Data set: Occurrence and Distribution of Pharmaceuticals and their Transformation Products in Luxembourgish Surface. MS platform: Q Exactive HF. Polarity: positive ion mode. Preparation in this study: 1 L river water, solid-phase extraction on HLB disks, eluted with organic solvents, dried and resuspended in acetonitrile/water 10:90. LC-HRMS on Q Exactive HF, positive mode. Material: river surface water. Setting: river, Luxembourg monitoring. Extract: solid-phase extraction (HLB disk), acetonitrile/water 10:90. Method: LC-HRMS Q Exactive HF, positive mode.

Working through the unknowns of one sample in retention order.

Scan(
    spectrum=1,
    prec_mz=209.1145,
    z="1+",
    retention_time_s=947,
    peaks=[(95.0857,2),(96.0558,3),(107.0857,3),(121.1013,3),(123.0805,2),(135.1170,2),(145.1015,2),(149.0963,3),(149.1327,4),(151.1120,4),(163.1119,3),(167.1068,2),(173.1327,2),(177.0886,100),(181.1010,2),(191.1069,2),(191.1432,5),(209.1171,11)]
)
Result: C12H17O3+; most likely C12H16O3 as [M+H]+. No structure assigned. Some main peaks are unassigned, so the spectrum may be mixed.

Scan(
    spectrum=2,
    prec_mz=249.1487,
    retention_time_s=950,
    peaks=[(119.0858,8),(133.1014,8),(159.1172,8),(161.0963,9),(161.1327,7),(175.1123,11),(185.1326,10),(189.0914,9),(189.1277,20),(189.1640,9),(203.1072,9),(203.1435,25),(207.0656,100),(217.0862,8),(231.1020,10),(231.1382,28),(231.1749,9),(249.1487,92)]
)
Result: Ion formula C15H21O3+; adduct and structure open.

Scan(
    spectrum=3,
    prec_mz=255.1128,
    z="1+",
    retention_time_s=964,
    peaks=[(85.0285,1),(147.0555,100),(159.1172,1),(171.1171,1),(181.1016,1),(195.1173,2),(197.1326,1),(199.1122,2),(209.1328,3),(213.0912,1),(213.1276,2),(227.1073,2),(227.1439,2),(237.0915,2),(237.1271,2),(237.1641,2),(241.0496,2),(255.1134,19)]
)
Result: Best ion formula, uncertain: C15H15N2O2+.
Peaks:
- 147.0555 = C8H7N2O+ (loss of C7H8O)
- 255.1134 = C15H15N2O2+ (precursor)

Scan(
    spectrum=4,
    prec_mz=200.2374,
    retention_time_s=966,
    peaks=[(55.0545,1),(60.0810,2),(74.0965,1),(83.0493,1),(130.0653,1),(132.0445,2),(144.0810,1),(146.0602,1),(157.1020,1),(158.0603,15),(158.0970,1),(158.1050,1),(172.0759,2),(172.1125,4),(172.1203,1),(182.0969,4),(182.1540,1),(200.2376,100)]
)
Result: Ion formula C13H30N+; adduct and structure open.

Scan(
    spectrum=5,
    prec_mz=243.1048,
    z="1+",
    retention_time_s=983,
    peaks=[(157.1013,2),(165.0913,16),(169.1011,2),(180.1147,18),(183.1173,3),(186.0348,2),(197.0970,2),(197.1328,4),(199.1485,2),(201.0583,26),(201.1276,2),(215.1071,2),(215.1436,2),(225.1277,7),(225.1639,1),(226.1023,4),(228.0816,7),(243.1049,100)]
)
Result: Neutral losses: C3H6 to 201.0583. Formula candidates: C12H19O3S+ (51% of fragment height). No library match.

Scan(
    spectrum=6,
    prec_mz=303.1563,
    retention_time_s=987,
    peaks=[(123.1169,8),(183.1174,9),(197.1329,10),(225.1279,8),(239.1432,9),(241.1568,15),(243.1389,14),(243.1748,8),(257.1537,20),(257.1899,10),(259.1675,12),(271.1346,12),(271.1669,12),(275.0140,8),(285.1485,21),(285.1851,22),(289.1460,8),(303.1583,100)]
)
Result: C16H24NaO4+; most likely C16H24O4 as [M+Na]+. No structure assigned. This scan alone may not settle the call.
Peaks:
- 123.1169 = C9H15+ (loss of C7H9NaO4)
- 183.1174 = C14H15+ (loss of C2H9NaO4)
- 197.1329 = C15H17+ (loss of CH7NaO4)
- 225.1279 = C16H17O+ (loss of H7NaO3)
- 241.1568 = C15H22NaO+ (loss of CH2O3)
- 243.1389 = C16H19O2+ (loss of H5NaO2)
- 259.1675 = C15H24NaO2+ (loss of CO2)
- 303.1583 = C16H24NaO4+ (precursor)

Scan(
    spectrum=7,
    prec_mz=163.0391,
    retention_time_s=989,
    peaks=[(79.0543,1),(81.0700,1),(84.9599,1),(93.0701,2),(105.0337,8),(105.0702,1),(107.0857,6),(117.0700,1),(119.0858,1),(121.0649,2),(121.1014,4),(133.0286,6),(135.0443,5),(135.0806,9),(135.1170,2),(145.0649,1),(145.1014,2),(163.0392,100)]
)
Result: Ion formula C9H7O3+; adduct and structure open.

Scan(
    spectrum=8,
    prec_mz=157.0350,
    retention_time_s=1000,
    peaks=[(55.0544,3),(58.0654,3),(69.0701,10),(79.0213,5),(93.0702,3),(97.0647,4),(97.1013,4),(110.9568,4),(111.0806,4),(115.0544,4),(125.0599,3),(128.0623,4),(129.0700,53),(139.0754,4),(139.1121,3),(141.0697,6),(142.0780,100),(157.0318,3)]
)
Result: Best ion formula, uncertain: C4H13O2S2+. This ion alone may not settle the call.

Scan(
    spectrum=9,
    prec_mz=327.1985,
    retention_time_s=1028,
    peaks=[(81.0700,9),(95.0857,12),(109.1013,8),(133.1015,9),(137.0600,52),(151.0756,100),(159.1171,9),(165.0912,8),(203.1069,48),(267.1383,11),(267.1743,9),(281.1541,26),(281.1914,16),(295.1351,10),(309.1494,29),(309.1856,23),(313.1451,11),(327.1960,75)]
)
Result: Best ion formula, uncertain: C18H31O3S+.

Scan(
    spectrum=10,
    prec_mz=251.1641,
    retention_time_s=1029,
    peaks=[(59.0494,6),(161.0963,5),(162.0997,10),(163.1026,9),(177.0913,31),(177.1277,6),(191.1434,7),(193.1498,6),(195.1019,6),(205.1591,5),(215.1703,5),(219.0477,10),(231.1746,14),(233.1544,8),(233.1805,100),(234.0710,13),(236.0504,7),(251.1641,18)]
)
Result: C15H23O3+; most likely C15H22O3 as [M+H]+. No structure assigned. Some main peaks are unassigned, so the spectrum may be mixed.

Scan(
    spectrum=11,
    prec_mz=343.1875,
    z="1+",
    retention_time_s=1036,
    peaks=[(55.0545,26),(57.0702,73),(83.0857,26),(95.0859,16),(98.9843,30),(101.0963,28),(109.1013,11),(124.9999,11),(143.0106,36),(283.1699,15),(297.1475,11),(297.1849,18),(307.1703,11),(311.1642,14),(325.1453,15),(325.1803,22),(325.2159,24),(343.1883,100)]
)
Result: C14H32O7P+; most likely C14H31O7P as [M+H]+. No structure assigned.
Peaks:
- 55.0545 = C4H7+
- 57.0702 = C4H9+
- 83.0857 = C6H11+
- 95.0859 = C7H11+
- 98.9843 = H4O4P+
- 101.0963 = C6H13O+
- 109.1013 = C8H13+
- 124.9999 = C2H6O4P+
- 143.0106 = C2H8O5P+
- 297.1475 = C12H26O6P+ (loss of C2H6O)
- 343.1883 = C14H32O7P+ (precursor)
Chance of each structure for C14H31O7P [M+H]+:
- bis(2-butoxyethyl) 2-hydroxyethyl phosphate, CCCCOCCOP(=O)(OCCO)OCCOCCCC (0.19)
- CCCCOCCOCCOP(=O)(O)OCCOCCCC (in silico) (0.05)
- something else (0.76)

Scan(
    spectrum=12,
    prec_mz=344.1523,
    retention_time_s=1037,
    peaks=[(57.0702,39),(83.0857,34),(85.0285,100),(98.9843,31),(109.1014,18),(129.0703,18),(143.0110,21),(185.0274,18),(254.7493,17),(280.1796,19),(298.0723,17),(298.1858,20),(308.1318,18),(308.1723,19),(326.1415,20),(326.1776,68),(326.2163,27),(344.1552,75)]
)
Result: Neutral losses: H2O to 326.1415, 2 H2O to 308.1318. Low-mass fragments fit 129.0703 C10H9+, 109.1014 C8H13+, 85.0285 C4H5O2+, 83.0857 C6H11+, 57.0702 C4H9+. No formula scored well. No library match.

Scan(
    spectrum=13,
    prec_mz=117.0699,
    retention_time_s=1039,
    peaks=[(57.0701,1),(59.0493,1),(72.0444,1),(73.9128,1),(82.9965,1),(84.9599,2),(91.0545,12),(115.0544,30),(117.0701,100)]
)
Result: Ion formula C9H9+; adduct and structure open.

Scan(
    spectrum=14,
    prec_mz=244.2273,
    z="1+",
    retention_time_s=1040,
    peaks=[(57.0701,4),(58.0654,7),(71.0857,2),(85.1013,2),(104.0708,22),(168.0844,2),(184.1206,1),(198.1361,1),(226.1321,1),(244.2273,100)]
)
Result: C14H30NO2+; most likely C14H29NO2 as [M+H]+. No structure assigned.
Peaks:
- 57.0701 = C4H9+ (loss of C10H21NO2)
- 58.0654 = C3H8N+ (loss of C11H22O2)
- 71.0857 = C5H11+ (loss of C9H19NO2)
- 85.1013 = C6H13+ (loss of C8H17NO2)
- 104.0708 = C4H10NO2+ (loss of C10H20)
- 244.2273 = C14H30NO2+ (precursor)
Chance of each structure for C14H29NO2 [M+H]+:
- carboxymethyl-decyl-dimethylazanium, CCCCCCCCCC[N+](C)(C)CC(=O)[O-] (0.17)
- CCCCCCCCC(C)NC(CC)C(=O)O (in silico) (0.03)
- something else (0.80)

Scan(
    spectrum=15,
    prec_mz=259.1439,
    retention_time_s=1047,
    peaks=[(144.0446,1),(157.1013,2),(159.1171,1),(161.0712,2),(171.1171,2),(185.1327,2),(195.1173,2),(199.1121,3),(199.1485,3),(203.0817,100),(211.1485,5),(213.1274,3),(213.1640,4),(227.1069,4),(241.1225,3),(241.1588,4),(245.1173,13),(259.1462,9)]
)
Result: Best ion formula, uncertain: C15H19N2O2+.
Peaks:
- 203.0817 = C11H11N2O2+ (loss of C4H8)
- 259.1462 = C15H19N2O2+ (precursor)

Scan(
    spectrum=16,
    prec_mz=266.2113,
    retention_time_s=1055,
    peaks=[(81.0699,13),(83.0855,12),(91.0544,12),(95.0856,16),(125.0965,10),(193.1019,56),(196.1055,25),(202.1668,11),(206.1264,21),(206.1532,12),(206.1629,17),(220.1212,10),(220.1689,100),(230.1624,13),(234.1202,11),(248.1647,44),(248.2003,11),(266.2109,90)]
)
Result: C16H28NO2+; most likely C16H27NO2 as [M+H]+. No structure assigned.

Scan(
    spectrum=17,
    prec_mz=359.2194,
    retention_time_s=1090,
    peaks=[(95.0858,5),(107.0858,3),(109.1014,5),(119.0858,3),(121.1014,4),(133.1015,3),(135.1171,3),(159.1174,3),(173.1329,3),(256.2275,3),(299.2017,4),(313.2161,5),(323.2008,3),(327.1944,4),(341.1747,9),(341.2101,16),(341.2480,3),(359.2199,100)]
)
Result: C20H32NaO4+; most likely C20H32O4 as [M+Na]+. No structure assigned.
Peaks:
- 95.0858 = C7H11+
- 107.0858 = C8H11+
- 109.1014 = C8H13+
- 119.0858 = C9H11+
- 121.1014 = C9H13+
- 133.1015 = C10H13+
- 135.1171 = C10H15+
- 159.1174 = C12H15+
- 173.1329 = C13H17+ (loss of C7H15NaO4)
- 299.2017 = C20H27O2+ (loss of H5NaO2)
- 327.1944 = C19H28NaO3+ (loss of CH4O)
- 341.2101 = C20H30NaO3+ (loss of H2O)
- 359.2199 = C20H32NaO4+ (precursor)
Chance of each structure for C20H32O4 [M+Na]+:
- Prostaglandin A1, CCCCCC(O)C=CC1C=CC(=O)C1CCCCCCC(=O)O (0.26)
- PGB1, CCCCCC(O)C=CC1=C(CCCCCCC(=O)O)C(=O)CC1 (0.09)
- something else (0.65)

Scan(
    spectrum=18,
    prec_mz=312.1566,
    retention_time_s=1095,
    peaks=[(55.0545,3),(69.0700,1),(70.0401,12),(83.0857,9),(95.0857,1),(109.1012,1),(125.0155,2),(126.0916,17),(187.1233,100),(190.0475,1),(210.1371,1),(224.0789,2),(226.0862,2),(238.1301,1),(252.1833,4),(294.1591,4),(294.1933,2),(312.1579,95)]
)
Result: Low-mass fragments fit 126.0916 C7H12NO+, 83.0857 C6H11+, 70.0401 C2H4N3+. Formula candidates: C15H18N7O+ (67% of fragment height). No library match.

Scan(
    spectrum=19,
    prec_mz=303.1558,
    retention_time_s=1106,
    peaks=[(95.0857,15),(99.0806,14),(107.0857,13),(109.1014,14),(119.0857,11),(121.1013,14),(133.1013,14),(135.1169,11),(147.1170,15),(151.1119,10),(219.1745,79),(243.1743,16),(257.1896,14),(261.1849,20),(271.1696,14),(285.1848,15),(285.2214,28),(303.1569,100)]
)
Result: Best ion formula, uncertain: C16H24NaO4+. This ion alone may not settle the call.
Peaks:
- 95.0857 = C7H11+
- 99.0806 = C6H11O+
- 107.0857 = C8H11+ (loss of C8H13NaO4)
- 109.1014 = C8H13+ (loss of C8H11NaO4)
- 119.0857 = C9H11+ (loss of C7H13NaO4)
- 121.1013 = C9H13+ (loss of C7H11NaO4)
- 133.1013 = C10H13+ (loss of C6H11NaO4)
- 135.1169 = C10H15+ (loss of C6H9NaO4)
- 147.1170 = C11H15+ (loss of C5H9NaO4)
- 151.1119 = C10H15O+ (loss of C6H9NaO3)
- 219.1745 = C15H23O+ (loss of CHNaO3)
- 303.1569 = C16H24NaO4+ (precursor)

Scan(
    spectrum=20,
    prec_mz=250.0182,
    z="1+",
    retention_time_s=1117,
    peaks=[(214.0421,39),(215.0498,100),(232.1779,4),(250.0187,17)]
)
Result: Best ion formula, uncertain: C13H10Cl2N+.
Peaks:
- 214.0421 = C13H9ClN+ (loss of HCl)
- 215.0498 = C13H10ClN+•
- 250.0187 = C13H10Cl2N+ (precursor)
Chance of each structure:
- [2-(2,6-dichloroanilino)phenyl]methanol, OCc1ccccc1Nc1c(Cl)cccc1Cl as [M+H-H2O]+ (0.13)
- 2,7-dichloro-9H-fluoren-4-amine, Nc1cc(Cl)cc2c1-c1ccc(Cl)cc1C2 as [M+H]+ (0.03)
- something else (0.84)

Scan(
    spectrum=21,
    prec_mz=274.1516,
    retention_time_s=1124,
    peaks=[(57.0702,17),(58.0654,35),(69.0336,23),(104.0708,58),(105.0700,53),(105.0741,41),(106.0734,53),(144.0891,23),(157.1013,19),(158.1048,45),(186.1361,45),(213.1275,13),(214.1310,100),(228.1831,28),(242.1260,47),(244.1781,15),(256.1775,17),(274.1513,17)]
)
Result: Ion formula C17H21O3+; adduct and structure open. The selected precursor is its M+1 isotope peak.

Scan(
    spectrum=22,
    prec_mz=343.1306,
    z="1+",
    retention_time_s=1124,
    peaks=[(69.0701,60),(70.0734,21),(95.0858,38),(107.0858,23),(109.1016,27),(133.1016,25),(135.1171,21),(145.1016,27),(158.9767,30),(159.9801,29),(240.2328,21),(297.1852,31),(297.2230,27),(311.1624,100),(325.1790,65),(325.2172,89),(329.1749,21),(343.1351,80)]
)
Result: Best ion formula, uncertain: C18H24KO4+. This ion alone may not settle the call.

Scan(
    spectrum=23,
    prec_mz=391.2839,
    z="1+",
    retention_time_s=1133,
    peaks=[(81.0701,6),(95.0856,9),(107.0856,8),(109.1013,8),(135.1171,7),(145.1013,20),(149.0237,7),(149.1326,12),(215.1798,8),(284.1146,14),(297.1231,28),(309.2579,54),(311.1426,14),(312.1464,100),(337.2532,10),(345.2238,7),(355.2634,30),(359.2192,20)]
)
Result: Ion formula C24H39O4+; adduct and structure open.

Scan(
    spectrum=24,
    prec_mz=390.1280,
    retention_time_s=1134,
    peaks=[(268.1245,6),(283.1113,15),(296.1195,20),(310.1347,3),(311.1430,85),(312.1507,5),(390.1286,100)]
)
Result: C19H21FN3O3S+; most likely C19H20FN3O3S as [M+H]+. No structure assigned.
Peaks:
- 268.1245 = C16H15FN3+ (loss of C3H6O3S)
- 283.1113 = C13H19N2O3S+ (loss of C6H2FN)
- 296.1195 = C17H15FN3O+ (loss of C2H6O2S)
- 311.1430 = C18H18FN3O+•
- 312.1507 = C18H19FN3O+ (loss of CH2O2S)
- 390.1286 = C19H21FN3O3S+ (precursor)
Chance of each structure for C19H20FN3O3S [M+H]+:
- Cc1cc(F)ccc1-c1cc(NS(C)(=O)=O)nc2c(C(C)C)c(=O)[nH]cc12 (0.27)
- something else (0.73)

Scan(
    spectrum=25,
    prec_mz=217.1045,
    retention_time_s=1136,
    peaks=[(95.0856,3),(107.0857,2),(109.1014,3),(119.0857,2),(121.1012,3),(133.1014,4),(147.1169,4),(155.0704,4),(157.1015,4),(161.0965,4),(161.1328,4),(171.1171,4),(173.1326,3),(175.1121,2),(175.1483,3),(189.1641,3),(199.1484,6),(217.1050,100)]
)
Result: Low-mass fragments fit 171.1171 C13H15+, 157.1015 C12H13+, 133.1014 C10H13+, 119.0857 C9H11+, 107.0857 C8H11+. No formula scored well. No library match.
